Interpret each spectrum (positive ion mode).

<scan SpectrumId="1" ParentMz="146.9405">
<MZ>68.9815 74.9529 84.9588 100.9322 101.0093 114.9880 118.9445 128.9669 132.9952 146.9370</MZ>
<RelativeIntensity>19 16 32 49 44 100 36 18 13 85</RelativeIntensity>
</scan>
Likely inorganic or metal-containing ion. Elutes at 20.0 min.

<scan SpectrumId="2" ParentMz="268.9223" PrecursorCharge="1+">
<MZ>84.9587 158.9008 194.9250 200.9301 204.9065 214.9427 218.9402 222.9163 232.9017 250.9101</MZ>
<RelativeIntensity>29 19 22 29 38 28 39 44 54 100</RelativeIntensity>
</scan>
Likely inorganic or metal-containing ion. Elutes at 22.5 min.

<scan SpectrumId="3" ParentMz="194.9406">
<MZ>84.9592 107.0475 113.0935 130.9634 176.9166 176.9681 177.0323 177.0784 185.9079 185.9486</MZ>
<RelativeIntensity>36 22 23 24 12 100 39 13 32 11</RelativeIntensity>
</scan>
Likely inorganic or metal-containing ion. A better scan would help confirm this. Elutes at 22.4 min.

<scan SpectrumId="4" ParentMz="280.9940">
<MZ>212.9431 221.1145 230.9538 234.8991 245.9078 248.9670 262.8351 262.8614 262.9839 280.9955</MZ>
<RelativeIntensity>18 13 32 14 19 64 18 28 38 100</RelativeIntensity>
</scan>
Likely inorganic or metal-containing ion. Elutes at 23.6 min.

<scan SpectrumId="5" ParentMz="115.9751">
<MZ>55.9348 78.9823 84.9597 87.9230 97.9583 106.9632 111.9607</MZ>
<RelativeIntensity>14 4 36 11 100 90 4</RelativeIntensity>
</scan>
Likely inorganic or metal-containing ion. Elutes at 20.2 min.

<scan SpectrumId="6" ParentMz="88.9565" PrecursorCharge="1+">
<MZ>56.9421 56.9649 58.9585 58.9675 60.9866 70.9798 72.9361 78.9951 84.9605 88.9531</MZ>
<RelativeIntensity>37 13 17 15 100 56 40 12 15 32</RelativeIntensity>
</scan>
Likely inorganic or metal-containing ion. Elutes at 19.5 min.

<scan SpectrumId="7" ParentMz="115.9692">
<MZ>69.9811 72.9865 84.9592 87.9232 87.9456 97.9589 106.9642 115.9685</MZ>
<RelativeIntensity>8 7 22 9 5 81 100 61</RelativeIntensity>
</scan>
Likely inorganic or metal-containing ion. Elutes at 21.2 min.

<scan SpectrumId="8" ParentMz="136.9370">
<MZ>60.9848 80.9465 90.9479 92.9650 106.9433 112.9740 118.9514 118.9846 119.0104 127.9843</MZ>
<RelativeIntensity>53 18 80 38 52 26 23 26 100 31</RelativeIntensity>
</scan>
Likely inorganic or metal-containing ion. Elutes at 18.3 min.

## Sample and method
Organism or sample type: Mus musculus
Mass spectrometer: 6545 Q-TOF LC/MS
Sample metadata: treatment: untreated control; extract: chloroform-methanol-water (1:3:1); material: bronchoalveolar lavage fluid; health: healthy; latitude and longitude as deposited: 40.00 N, 83.02 W
Data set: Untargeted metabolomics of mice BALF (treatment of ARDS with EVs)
